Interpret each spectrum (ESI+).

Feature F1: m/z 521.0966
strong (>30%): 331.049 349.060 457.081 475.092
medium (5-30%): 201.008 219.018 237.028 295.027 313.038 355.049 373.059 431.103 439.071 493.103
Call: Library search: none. Ranked ion formulas (unconfirmed): C20H27O12P2+ (98% of fragment height); C21H21N4O10S+ (100% of fragment height). The first would be C20H26O12P2 as [M+H]+. If C20H27O12P2+: peaks explained: 493.103 C19H27O11P2+, 475.092 C19H25O10P2+, 457.081 C19H23O9P2+, 439.071 C19H21O8P2+, 431.103 C18H25O8P2+, 373.059 C15H19O7P2+, 355.049 C15H17O6P2+, 349.060 C13H19O7P2+, 331.049 C13H17O6P2+, 313.038 C13H15O5P2+, 295.027 C13H13O4P2+, 237.028 C4H15O7P2+, 219.018 C4H13O6P2+, 201.008 C4H11O5P2+. Precursor loses CO to 493.103, CH2O2 to 475.092, CH2O2 + H2O to 457.081. tR 4.3 min.

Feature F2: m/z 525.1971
strong (>30%): 121.065 [C8H9O+] 161.060 [C10H9O2+] 243.101 [C15H15O3+] 255.102 [C16H15O3+] 273.112 [C16H17O4+] 297.112 [C18H17O4+] 321.112 339.123
medium (5-30%): 107.050 [C7H7O+] 231.102 [C14H15O3+] 267.102 [C17H15O3+] 279.102 [C18H15O3+] 327.123 [C19H19O5+ (C6H14O7 lost)] 393.155 [C20H25O8+ (C5H8O4 lost)]
Call: C25H33O12+; most likely C25H32O12 as [M+H]+. No structure assigned. tR 4.5 min.
Structure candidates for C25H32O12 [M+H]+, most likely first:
  Ligstroside, CC=C1C(OC2OC(CO)C(O)C(O)C2O)OC=C(C(=O)OC)C1CC(=O)OCCc1ccc(O)cc1, p=14%
  something else, p=86%

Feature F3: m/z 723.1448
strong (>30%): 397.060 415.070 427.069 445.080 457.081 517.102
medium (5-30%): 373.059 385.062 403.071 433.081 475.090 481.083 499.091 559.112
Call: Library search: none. Ranked ion formulas (unconfirmed): C22H36NaO25+ (87% of fragment height). tR 4.7 min.

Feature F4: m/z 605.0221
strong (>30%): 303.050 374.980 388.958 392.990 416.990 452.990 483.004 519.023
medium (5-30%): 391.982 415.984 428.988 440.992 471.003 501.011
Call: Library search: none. No formula scored well. Precursor loses C3H2O3 to 519.023. tR 4.7 min.

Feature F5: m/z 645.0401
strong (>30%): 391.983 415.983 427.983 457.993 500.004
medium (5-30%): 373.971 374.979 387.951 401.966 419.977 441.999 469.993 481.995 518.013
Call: Likely inorganic or metal-containing ion. tR 4.7 min.

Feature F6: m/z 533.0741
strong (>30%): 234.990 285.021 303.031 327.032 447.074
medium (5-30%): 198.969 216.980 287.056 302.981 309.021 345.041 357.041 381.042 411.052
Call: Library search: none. Ranked ion formulas (unconfirmed): C24H21O12S+ (97% of fragment height). The first would be C24H20O12S as [M+H]+. If C24H21O12S+: assigned ions: 447.074 C21H19O9S+, 411.052 C21H15O7S+, 381.042 C20H13O6S+, 327.032 C17H11O5S+, 309.021 C17H9O4S+, 303.031 C15H11O5S+, 302.981 C10H7O9S+, 287.056 C15H11O6+, 285.021 C15H9O4S+, 234.990 C7H7O7S+, 216.980 C7H5O6S+. Precursor loses C3H2O3 to 447.074. tR 4.9 min.

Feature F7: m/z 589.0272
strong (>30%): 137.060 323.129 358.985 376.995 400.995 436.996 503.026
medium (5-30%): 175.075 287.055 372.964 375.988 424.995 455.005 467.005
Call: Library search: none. No formula scored well. Precursor loses C3H2O3 to 503.026. tR 5.0 min.

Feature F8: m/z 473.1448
strong (>30%): 137.060 [C8H9O2+] 151.076 [C9H11O2+] 297.113 [C18H17O4+ (C6H8O6 lost)] 351.123 [C21H19O5+ (C3H6O5 lost)] 369.133 [C21H21O6+ (C3H4O4 lost)]
medium (5-30%): 85.029 [C4H5O2+] 175.076 [C11H11O2+] 189.040 [C7H9O6+] 245.081 [C14H13O4+] 295.097 [C18H15O4+ (C6H10O6 lost)] 309.113 [C19H17O4+ (C5H8O6 lost)] 323.128 [C20H19O4+ (C4H6O6 lost)] 327.123 [C19H19O5+ (C5H6O5 lost)] 333.112 [C21H17O4+ (C3H8O6 lost)]
Call: Tentative composition C24H25O10+. tR 5.1 min.

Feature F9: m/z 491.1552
strong (>30%): 151.076 [C9H11O2+] 161.060 [C10H9O2+] 285.112 [C17H17O4+] 351.123 [C21H19O5+ (C3H8O6 lost)]
medium (5-30%): 85.029 [C4H5O2+] 103.039 [C4H7O3+] 137.060 [C8H9O2+] 189.040 [C7H9O6+] 271.097 [C16H15O4+] 295.097 [C18H15O4+ (C6H12O7 lost)] 297.112 [C18H17O4+ (C6H10O7 lost)] 309.112 [C19H17O4+ (C5H10O7 lost)] 327.123 [C19H19O5+ (C5H8O6 lost)] 369.134 [C21H21O6+ (C3H6O5 lost)]
Call: C24H27O11+; most likely C24H26O11 as [M+H]+. No structure assigned. tR 5.1 min.

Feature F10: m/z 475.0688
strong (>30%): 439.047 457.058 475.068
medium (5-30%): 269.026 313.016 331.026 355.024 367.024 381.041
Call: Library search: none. No formula scored well. Precursor loses H2O to 457.058, 2 H2O to 439.047, C6H10O5 to 313.016. tR 5.2 min.

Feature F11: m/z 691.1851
strong (>30%): 611.172 [C29H32NaO13+ (CH4O4 lost)] 629.184 [C29H34NaO14+ (CH2O3 lost)] 691.184 [C30H36NaO17+ (precursor)]
medium (5-30%): 467.132 485.141 [C23H26NaO10+] 497.144 509.144 515.150 539.151 [C26H28NaO11+ (C4H8O6 lost)] 571.142 [C26H28NaO13+ (C4H8O4 lost)] 593.163 647.194 [C29H36NaO15+ (CO2 lost)] 655.168 673.178 [C30H34NaO16+ (H2O lost)]
Call: Tentative composition C30H36NaO17+. tR 5.3 min.

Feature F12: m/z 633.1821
strong (>30%): 105.070 [C8H9+] 337.107 [C20H17O5+] 349.109 [C21H17O5+] 391.118 [C23H19O6+] 403.118 [C24H19O6+] 415.117 433.129 [C25H21O7+]
medium (5-30%): 259.060 [C14H11O5+] 373.107 [C23H17O5+] 379.116 451.138 [C25H23O8+ (C5H10O7 lost)] 457.127 [C27H21O7+ (C3H12O8 lost)] 469.150 [C25H25O9+ (C5H8O6 lost)] 501.139 [C25H25O11+ (C5H8O4 lost)]
Call: Tentative composition C30H33O15+. This ion alone may not settle the call. tR 5.3 min.

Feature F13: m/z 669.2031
strong (>30%): 105.070 [C8H9+] 325.107 [C19H17O5+] 337.107 [C20H17O5+] 349.107 [C21H17O5+] 367.118 [C21H19O6+] 379.118 [C22H19O6+] 391.117 409.129 [C23H21O7+] 415.116 433.129 445.128
medium (5-30%): 361.107 [C22H17O5+] 403.117 475.137 [C27H23O8+ (C3H14O9 lost)]
Call: C30H37O17+; most likely C30H36O17 as [M+H]+. No structure assigned. tR 5.4 min.

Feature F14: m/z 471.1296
strong (>30%): 307.097 [C19H15O4+ (C5H8O6 lost)]
medium (5-30%): 201.055 [C12H9O3+] 229.049 [C13H9O4+] 253.086 [C16H13O3+] 265.087 [C17H13O3+] 279.101 [C18H15O3+ (C6H8O7 lost)] 303.102 [C20H15O3+ (C4H8O7 lost)] 331.094 333.859 349.107 [C21H17O5+ (C3H6O5 lost)] 453.118 [C24H21O9+ (H2O lost)] 471.128 [C24H23O10+ (precursor)]
weak (<5%): 333.818
Call: Tentative composition C24H23O10+. tR 5.5 min.

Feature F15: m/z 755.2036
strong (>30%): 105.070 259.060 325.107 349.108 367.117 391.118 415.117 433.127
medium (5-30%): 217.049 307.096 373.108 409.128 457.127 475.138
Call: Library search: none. No formula scored well. Small ions: 105.070 C8H9+. tR 5.6 min.

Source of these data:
Organism: Glycyrrhiza glabra
Instrument: Orbitrap Fusion
Material: leaf
Setting: botanical garden, adult live plants
Project: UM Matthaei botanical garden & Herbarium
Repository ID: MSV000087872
